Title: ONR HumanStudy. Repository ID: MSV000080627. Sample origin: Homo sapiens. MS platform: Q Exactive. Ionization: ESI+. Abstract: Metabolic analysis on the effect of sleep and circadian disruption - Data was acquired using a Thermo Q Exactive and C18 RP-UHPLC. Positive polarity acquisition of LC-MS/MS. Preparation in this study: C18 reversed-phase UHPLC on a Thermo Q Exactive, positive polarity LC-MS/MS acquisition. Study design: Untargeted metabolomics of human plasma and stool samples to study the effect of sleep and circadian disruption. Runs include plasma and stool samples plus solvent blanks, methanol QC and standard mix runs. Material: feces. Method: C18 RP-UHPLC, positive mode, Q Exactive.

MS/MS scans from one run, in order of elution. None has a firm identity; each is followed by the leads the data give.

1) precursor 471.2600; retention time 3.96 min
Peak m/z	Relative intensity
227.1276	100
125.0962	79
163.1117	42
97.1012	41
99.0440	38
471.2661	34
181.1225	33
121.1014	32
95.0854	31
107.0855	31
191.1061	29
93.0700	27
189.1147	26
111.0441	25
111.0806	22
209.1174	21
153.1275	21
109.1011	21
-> Ion formula probably C24H39O9+.
Assigned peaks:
m/z 227.1276 C12H19O4+
m/z 209.1174 C12H17O3+
m/z 191.1061 C12H15O2+
m/z 181.1225 C11H17O2+
m/z 163.1117 C11H15O+
m/z 153.1275 C10H17O+
m/z 121.1014 C9H13+
m/z 111.0806 C7H11O+
m/z 111.0441 C6H7O2+
m/z 109.1011 C8H13+
m/z 107.0855 C8H11+
m/z 99.0440 C5H7O2+
m/z 97.1012 C7H13+
m/z 95.0854 C7H11+
m/z 93.0700 C7H9+

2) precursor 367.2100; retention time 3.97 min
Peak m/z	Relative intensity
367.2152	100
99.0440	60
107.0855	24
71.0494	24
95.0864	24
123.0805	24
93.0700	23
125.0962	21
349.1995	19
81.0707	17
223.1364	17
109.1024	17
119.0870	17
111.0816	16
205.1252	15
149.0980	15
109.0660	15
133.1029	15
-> Losses from the precursor: H2O to 349.1995. By mass alone: 111.0816 C7H11O+, 109.1024 C8H13+, 109.0660 C7H9O+, 107.0855 C8H11+, 95.0864 C7H11+, 93.0700 C7H9+, 81.0707 C6H9+.

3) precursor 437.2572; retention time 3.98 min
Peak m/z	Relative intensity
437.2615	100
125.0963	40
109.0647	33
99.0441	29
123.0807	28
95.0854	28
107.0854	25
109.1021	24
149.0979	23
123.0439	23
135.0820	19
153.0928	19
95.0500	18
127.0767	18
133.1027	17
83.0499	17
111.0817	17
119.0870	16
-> By mass alone: 127.0767 C7H11O2+, 111.0817 C7H11O+, 109.1021 C8H13+, 107.0854 C8H11+, 95.0854 C7H11+, 95.0500 C6H7O+.
